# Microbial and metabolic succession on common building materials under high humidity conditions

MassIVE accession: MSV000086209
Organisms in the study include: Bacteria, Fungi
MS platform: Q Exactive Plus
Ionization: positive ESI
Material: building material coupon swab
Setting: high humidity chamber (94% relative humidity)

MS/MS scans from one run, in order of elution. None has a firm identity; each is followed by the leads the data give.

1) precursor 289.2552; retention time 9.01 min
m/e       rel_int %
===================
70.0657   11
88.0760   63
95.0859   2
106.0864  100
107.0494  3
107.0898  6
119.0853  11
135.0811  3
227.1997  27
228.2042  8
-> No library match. Formula: undetermined. Fragments with one fitting formula: 88.0760 C4H10NO+, 70.0657 C4H8N+.

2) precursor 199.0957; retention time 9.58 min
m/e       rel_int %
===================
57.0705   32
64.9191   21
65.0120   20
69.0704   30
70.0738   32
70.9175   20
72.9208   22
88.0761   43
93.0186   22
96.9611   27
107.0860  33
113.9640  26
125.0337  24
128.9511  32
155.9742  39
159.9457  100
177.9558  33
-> Ion formula probably C10H15O4+. This ion alone may not settle the call. Much of the strong signal is not assigned to this ion.

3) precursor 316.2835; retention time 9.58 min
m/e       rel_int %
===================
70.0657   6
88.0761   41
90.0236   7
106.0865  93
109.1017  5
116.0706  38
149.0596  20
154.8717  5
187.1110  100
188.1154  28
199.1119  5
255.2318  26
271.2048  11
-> Ion C18H38NO3+, likely [M+H]+ of C18H37NO3; structure open.
Structure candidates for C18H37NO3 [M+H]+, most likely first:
N,N-bis(2-hydroxyethyl)tetradecanamide, CCCCCCCCCCCCCC(=O)N(CCO)CCO: 0.14
not listed: 0.86
Annotated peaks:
70.0657: C4H8N+
88.0761: C4H10NO+
106.0865: C4H12NO2+
109.1017: C8H13+
116.0706: C5H10NO2+
255.2318: C16H31O2+ loss of C2H7NO

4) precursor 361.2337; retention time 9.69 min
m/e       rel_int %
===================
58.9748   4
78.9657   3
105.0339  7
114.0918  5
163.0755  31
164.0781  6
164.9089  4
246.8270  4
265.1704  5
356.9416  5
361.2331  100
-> Ion formula probably C20H34NaO4+. This scan alone may not settle the call.
Annotated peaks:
105.0339: C7H5O+
163.0755: C10H11O2+
361.2331: precursor

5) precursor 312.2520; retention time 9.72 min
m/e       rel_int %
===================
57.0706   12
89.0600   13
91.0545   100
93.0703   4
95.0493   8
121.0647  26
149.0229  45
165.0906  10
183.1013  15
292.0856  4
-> [M+NH4]+ of C18H30O3, probably NP-40, CC(C)(C)CC(C)(C)c1ccc(OCCOCCO)cc1.
Structure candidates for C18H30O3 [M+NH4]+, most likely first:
NP-40, CC(C)(C)CC(C)(C)c1ccc(OCCOCCO)cc1: 0.76
not listed: 0.24
Annotated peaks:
57.0706: C4H9+
91.0545: C7H7+
95.0493: C6H7O+
121.0647: C8H9O+
165.0906: C10H13O2+
183.1013: C10H15O3+

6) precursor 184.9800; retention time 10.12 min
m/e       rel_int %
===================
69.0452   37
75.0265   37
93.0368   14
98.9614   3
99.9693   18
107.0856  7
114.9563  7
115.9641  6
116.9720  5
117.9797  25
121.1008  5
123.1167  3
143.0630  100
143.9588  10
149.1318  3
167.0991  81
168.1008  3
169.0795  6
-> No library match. Formula: undetermined.

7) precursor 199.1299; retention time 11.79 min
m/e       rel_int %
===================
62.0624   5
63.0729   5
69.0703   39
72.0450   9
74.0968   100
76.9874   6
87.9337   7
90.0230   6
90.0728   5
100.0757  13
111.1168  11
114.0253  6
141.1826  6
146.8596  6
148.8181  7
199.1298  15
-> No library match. Formula: undetermined.

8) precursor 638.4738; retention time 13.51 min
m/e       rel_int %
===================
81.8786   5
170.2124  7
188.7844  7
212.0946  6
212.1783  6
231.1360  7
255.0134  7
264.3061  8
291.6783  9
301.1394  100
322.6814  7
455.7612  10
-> A weak lead: PA 30:0, C33H65O8P, [M+NH4]+.
Annotated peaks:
231.1360: C15H19O2+
301.1394: C11H26O7P+
